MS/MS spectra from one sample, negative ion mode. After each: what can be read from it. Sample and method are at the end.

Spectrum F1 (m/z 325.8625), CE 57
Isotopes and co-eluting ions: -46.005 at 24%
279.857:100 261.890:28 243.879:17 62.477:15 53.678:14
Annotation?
Likely inorganic or metal-containing ion. Retention 145 s.

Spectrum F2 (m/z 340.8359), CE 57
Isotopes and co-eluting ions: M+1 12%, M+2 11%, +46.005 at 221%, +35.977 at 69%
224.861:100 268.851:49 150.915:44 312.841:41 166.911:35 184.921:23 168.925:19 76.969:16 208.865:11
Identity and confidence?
Likely inorganic or metal-containing ion. Retention 142 s.

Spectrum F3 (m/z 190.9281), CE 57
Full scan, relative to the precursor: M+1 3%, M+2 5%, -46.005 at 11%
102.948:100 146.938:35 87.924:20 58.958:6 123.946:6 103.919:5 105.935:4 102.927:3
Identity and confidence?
Likely inorganic or metal-containing ion. Retention 145 s.

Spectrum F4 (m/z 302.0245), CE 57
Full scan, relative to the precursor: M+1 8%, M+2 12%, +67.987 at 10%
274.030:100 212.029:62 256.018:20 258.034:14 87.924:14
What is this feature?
Neutral losses: CO to 274.030, CH2O2 to 256.018. Formula candidates: C13H8N3O4S-, score 0.65. Under C13H8N3O4S-: peaks explained: 274.030 C12H8N3O3S-, 212.029 C11H6N3S-. Retention 147 s.

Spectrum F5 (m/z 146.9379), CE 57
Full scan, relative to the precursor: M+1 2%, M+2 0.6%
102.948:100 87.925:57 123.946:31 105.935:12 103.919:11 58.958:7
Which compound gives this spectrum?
Likely inorganic or metal-containing ion. Retention 141 s.

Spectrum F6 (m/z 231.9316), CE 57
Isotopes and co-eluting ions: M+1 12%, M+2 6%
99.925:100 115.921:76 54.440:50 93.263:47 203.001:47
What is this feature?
Likely inorganic or metal-containing ion. A better scan would help confirm this. Retention 142 s.

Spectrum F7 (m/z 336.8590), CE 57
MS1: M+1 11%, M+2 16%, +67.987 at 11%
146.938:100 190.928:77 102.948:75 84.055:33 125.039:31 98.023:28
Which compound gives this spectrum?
Likely inorganic or metal-containing ion. Retention 143 s.

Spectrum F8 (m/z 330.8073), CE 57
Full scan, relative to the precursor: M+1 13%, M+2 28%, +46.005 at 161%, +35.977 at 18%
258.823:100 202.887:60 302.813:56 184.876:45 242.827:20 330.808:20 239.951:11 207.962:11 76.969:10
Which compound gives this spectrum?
Likely inorganic or metal-containing ion. Retention 141 s.

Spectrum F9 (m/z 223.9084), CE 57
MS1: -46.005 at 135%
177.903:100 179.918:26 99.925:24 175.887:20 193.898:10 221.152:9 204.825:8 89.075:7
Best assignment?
Likely inorganic or metal-containing ion. Retention 148 s.

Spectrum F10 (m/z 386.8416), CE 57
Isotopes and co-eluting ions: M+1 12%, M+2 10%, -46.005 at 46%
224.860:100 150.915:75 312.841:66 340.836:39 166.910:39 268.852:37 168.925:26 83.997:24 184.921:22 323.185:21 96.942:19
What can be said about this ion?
Likely inorganic or metal-containing ion. Retention 141 s.

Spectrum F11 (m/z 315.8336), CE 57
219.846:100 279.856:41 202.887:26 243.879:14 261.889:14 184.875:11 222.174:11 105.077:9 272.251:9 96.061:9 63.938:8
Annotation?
Likely inorganic or metal-containing ion. Retention 145 s.

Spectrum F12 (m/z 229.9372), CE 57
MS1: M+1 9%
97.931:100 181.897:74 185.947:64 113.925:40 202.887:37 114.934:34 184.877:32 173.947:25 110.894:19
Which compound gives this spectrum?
Likely inorganic or metal-containing ion. Retention 146 s.

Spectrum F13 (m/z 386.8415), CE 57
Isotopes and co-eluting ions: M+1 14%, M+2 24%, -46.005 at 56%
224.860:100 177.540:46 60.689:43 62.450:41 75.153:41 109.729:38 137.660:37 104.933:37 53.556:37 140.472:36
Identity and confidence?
Likely inorganic or metal-containing ion. A better scan would help confirm this. Retention 146 s.

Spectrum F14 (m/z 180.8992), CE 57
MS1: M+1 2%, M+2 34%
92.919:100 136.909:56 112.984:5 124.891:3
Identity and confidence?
Likely inorganic or metal-containing ion. Retention 142 s.

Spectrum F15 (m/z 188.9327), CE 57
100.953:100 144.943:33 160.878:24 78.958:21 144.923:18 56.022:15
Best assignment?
Likely inorganic or metal-containing ion. Retention 143 s.

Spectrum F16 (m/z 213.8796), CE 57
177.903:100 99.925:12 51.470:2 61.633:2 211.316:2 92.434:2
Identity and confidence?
Likely inorganic or metal-containing ion. Retention 147 s.

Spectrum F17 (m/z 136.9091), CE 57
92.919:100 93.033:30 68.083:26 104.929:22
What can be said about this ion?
Likely inorganic or metal-containing ion. The spectrum may be mixed. Retention 145 s.

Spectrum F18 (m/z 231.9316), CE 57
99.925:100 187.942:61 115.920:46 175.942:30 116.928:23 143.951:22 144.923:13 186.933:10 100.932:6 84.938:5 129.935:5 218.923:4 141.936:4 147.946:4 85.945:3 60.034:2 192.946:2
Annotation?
Likely inorganic or metal-containing ion. Retention 146 s.

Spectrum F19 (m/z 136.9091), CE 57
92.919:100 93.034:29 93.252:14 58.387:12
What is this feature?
Likely inorganic or metal-containing ion. A better scan would help confirm this. Retention 140 s.

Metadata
Mass spectrometer: Thermo Q Exactive HF hybrid Orbitrap
Run type: blank
Study: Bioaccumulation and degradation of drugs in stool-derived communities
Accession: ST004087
